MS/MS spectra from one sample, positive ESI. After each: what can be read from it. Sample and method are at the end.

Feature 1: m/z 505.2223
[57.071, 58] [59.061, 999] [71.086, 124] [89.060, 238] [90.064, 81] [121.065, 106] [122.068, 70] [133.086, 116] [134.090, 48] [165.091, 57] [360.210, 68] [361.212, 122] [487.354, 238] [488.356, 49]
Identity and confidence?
Low-mass fragments fit 121.065 C8H9O+, 89.060 C4H9O2+, 71.086 C5H11+, 59.061 C2H7N2+, 57.071 C4H9+. Possible markers: 89.060 (polyethylene glycol unit). Observed at 1.4 min.

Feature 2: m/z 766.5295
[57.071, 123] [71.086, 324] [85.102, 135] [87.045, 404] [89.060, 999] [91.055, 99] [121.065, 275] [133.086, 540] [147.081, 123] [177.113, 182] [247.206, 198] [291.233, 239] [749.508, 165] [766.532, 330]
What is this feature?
Tentatively CCCCCCCCCc1ccc(OCCOCCOCCOCCOCCOCCOCCOCCOCCOCCOCCOCCO)cc1 or a related isomer (C39H72O13, [M+NH4]+). Confidence 0.52. Observed at 1.5 min.
Peaks:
  57.071 C4H9+
  71.086 C5H11+
  85.102 C6H13+
  87.045 C4H7O2+
  89.060 C4H9O2+
  91.055 C7H7+
  121.065 C8H9O+
  133.086 C6H13O3+
  147.081 C10H11O+
  177.113 C8H17O4+
  247.206 C17H27O+
  291.233 C19H31O2+
  749.508 C39H73O13+
  766.532 C39H76NO13+ (precursor)
Ranked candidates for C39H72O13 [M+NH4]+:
  CCCCCCCCCc1ccc(OCCOCCOCCOCCOCCOCCOCCOCCOCCOCCOCCOCCO)cc1: 0.33
  CCCCCCC(C)(C)c1ccc(OCCOCCOCCOCCOCCOCCOCCOCCOCCOCCOCCOCCO)cc1: 0.04
  none of these: 0.63

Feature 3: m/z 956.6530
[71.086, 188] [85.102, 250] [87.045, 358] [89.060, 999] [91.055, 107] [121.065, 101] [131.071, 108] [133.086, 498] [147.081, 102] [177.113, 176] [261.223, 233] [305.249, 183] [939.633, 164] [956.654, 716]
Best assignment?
Low-mass fragments fit 133.086 C6H13O3+, 131.071 C6H11O3+, 121.065 C8H9O+, 91.055 C7H7+, 89.060 C4H9O2+, 87.045 C4H7O2+, 85.102 C6H13+, 71.086 C5H11+. Possible markers: 133.086 (polyethylene glycol unit), 89.060 (polyethylene glycol unit). Observed at 1.4 min.

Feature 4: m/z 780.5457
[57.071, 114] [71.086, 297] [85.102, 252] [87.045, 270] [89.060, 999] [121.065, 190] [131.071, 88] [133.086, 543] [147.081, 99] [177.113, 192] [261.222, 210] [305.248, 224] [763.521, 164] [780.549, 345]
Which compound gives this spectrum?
C40H78NO13+; most likely C40H74O13 as [M+NH4]+. No structure assigned. Confidence 0.90. Observed at 1.4 min.
Peaks:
  57.071 C4H9+
  71.086 C5H11+
  85.102 C6H13+
  87.045 C4H7O2+
  89.060 C4H9O2+
  121.065 C8H9O+
  131.071 C6H11O3+
  133.086 C6H13O3+
  147.081 C10H11O+
  177.113 C8H17O4+
  261.222 C18H29O+
  305.248 C20H33O2+
  780.549 C40H78NO13+ (precursor)
Ranked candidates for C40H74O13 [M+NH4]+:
  CCCCCCCCCCc1ccc(OCCOCCOCCOCCOCCOCCOCCOCCOCCOCCOCCOCCO)cc1 (in silico): 0.13
  none of these: 0.87

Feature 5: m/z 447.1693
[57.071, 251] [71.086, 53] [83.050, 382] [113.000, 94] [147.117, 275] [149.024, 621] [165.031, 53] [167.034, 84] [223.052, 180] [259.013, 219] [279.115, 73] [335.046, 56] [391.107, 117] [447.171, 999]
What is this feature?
Precursor loses C4H8 to 391.107. Low-mass fragments fit 147.117 C11H15+, 83.050 C5H7O+, 71.086 C5H11+, 57.071 C4H9+. Ranked ion formulas (unconfirmed): C23H28ClN2O5+ (100% of fragment height). Observed at 1.4 min.

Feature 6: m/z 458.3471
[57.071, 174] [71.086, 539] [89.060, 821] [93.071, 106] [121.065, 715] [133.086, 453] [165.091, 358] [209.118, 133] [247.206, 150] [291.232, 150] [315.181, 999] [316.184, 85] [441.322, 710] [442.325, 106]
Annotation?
Tentatively CCCCCCCCCc1ccc(OCCOCCOCCOCCOCCO)cc1 or a related isomer (C25H44O6, [M+NH4]+). Confidence 0.51. Observed at 1.5 min.
Peaks:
  57.071 C4H9+
  71.086 C5H11+
  93.071 C7H9+
  121.065 C8H9O+
  165.091 C10H13O2+
  209.118 C12H17O3+
  247.206 C17H27O+
  315.181 C16H27O6+
  441.322 C25H45O6+
Ranked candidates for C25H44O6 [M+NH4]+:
  CCCCCCC(C)(C)c1ccc(OCCOCCOCCOCCOCCO)cc1: 0.28
  CCCCCCCCCc1ccc(OCCOCCOCCOCCOCCO)cc1: 0.14
  none of these: 0.58

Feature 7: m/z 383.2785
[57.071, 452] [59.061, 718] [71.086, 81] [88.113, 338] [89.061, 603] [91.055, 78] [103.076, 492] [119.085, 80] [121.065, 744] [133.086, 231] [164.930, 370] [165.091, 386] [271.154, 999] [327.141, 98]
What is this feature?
[M+H]+ of C22H38O5; best candidate, uncertain: Triton X-45(n=4), CC(C)(C)CC(C)(C)c1ccc(OCCOCCOCCOCCO)cc1. Confidence 0.64. Observed at 1.4 min.
Peaks:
  57.071 C4H9+
  71.086 C5H11+
  91.055 C7H7+
  103.076 C5H11O2+
  119.085 C9H11+
  121.065 C8H9O+
  165.091 C10H13O2+
  271.154 C14H23O5+
Ranked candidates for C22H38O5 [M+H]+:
  Triton X-45(n=4), CC(C)(C)CC(C)(C)c1ccc(OCCOCCOCCOCCO)cc1: 0.64
  none of these: 0.36

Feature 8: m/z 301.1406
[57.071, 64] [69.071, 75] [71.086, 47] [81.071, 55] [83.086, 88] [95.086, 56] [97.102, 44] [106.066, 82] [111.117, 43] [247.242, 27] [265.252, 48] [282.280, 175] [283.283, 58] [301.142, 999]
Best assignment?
Best ion formula, uncertain: C16H22NaO4+. A better scan would help confirm this. Confidence 0.72. Observed at 1.3 min.
Peaks:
  57.071 C4H9+
  69.071 C5H9+
  71.086 C5H11+
  81.071 C6H9+
  83.086 C6H11+
  95.086 C7H11+
  97.102 C7H13+
  111.117 C8H15+
  301.142 C16H22NaO4+ (precursor)

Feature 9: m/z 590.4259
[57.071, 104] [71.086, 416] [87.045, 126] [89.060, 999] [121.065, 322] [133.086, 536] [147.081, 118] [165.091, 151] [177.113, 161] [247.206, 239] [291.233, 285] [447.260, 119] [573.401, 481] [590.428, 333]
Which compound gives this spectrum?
Tentatively CCCCCCCCCc1ccc(OCCOCCOCCOCCOCCOCCOCCOCCO)cc1 or a related isomer (C31H56O9, [M+NH4]+). Confidence 0.52. Observed at 1.4 min.
Peaks:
  57.071 C4H9+
  71.086 C5H11+
  87.045 C4H7O2+
  121.065 C8H9O+
  147.081 C10H11O+
  165.091 C10H13O2+
  247.206 C17H27O+
  291.233 C19H31O2+
  447.260 C22H39O9+
  573.401 C31H57O9+
  590.428 C31H60NO9+ (precursor)
Ranked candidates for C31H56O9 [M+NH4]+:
  CCCCCCCCCc1ccc(OCCOCCOCCOCCOCCOCCOCCOCCO)cc1: 0.42
  CCCCCCC(C)(C)c1ccc(OCCOCCOCCOCCOCCOCCOCCOCCO)cc1: 0.07
  CCC(C)CCC(CC)c1ccc(OCCOCCOCCOCCOCCOCCOCCOCCO)cc1: 0.03
  none of these: 0.48

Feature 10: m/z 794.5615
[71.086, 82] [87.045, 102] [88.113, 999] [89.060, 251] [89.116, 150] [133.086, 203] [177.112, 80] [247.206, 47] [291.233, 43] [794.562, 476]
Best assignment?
Low-mass fragments fit 89.060 C4H9O2+, 88.113 C5H14N+, 87.045 C4H7O2+, 71.086 C5H11+. Possible markers: 89.060 (polyethylene glycol unit). Observed at 1.4 min.

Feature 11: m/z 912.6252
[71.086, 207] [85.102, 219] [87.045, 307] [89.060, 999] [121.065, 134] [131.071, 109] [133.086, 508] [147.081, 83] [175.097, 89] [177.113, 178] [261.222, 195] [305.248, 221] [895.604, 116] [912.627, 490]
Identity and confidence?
Best ion formula, uncertain: C46H90NO16+. Confidence 0.52. Observed at 1.4 min.
Peaks:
  71.086 C5H11+
  85.102 C6H13+
  87.045 C4H7O2+
  89.060 C4H9O2+
  121.065 C8H9O+
  131.071 C6H11O3+
  133.086 C6H13O3+
  147.081 C10H11O+
  175.097 C8H15O4+
  177.113 C8H17O4+
  261.222 C18H29O+
  305.248 C20H33O2+
  895.604 C46H87O16+
  912.627 C46H90NO16+ (precursor)
Ranked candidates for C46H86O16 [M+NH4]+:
  CCCCCCCCCCc1ccc(OCCOCCOCCOCCOCCOCCOCCOCCOCCOCCOCCOCCOCCOCCOCCO)cc1 (in silico): 0.13
  none of these: 0.87

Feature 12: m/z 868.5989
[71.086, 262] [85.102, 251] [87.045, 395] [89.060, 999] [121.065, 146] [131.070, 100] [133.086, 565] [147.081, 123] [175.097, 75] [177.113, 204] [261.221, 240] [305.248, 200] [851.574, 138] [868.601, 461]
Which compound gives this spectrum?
Best ion formula, uncertain: C44H86NO15+. Confidence 0.59. Observed at 1.4 min.
Peaks:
  71.086 C5H11+
  85.102 C6H13+
  87.045 C4H7O2+
  89.060 C4H9O2+
  121.065 C8H9O+
  131.070 C6H11O3+
  133.086 C6H13O3+
  147.081 C10H11O+
  175.097 C8H15O4+
  177.113 C8H17O4+
  305.248 C20H33O2+
  851.574 C44H83O15+
  868.601 C44H86NO15+ (precursor)
Ranked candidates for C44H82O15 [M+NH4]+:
  CCCCCCCCCCc1ccc(OCCOCCOCCOCCOCCOCCOCCOCCOCCOCCOCCOCCOCCOCCO)cc1 (in silico): 0.22
  none of these: 0.78

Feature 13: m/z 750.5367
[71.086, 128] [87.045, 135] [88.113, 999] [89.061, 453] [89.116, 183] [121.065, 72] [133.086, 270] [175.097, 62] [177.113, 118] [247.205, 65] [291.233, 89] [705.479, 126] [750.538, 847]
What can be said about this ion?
Best ion formula, uncertain: C39H76NO12+. Confidence 0.74. Observed at 1.4 min.
Peaks:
  71.086 C5H11+
  87.045 C4H7O2+
  89.061 C4H9O2+
  121.065 C8H9O+
  133.086 C6H13O3+
  175.097 C8H15O4+
  177.113 C8H17O4+
  291.233 C19H31O2+
  750.538 C39H76NO12+ (precursor)

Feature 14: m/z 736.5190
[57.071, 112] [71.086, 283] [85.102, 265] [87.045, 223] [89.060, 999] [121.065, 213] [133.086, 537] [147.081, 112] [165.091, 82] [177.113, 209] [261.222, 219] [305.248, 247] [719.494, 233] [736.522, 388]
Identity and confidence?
C38H74NO12+; most likely C38H70O12 as [M+NH4]+. No structure assigned. Confidence 0.80. Observed at 1.5 min.
Peaks:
  57.071 C4H9+
  71.086 C5H11+
  85.102 C6H13+
  87.045 C4H7O2+
  89.060 C4H9O2+
  121.065 C8H9O+
  133.086 C6H13O3+
  147.081 C10H11O+
  165.091 C10H13O2+
  177.113 C8H17O4+
  261.222 C18H29O+
  305.248 C20H33O2+
  736.522 C38H74NO12+ (precursor)
Ranked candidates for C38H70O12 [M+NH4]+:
  CCCCCCCCCCc1ccc(OCCOCCOCCOCCOCCOCCOCCOCCOCCOCCOCCO)cc1 (in silico): 0.12
  none of these: 0.88

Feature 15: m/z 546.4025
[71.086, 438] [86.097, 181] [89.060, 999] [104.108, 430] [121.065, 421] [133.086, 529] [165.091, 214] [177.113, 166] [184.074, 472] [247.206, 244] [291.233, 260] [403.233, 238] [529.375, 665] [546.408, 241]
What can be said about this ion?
Low-mass fragments fit 133.086 C6H13O3+, 121.065 C8H9O+, 104.108 C5H14NO+, 89.060 C4H9O2+, 86.097 C5H12N+, 71.086 C5H11+. Possible markers: 133.086 (polyethylene glycol unit), 104.108 (choline), 89.060 (polyethylene glycol unit). Ranked ion formulas (unconfirmed): C29H56NO8+ (87% of fragment height). Observed at 1.4 min.

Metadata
Organism: Homo sapiens
Sample: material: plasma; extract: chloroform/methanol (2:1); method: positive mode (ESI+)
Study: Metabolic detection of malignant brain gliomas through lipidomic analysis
Tags: Malignant brain gliomas, Lipidomics
Repository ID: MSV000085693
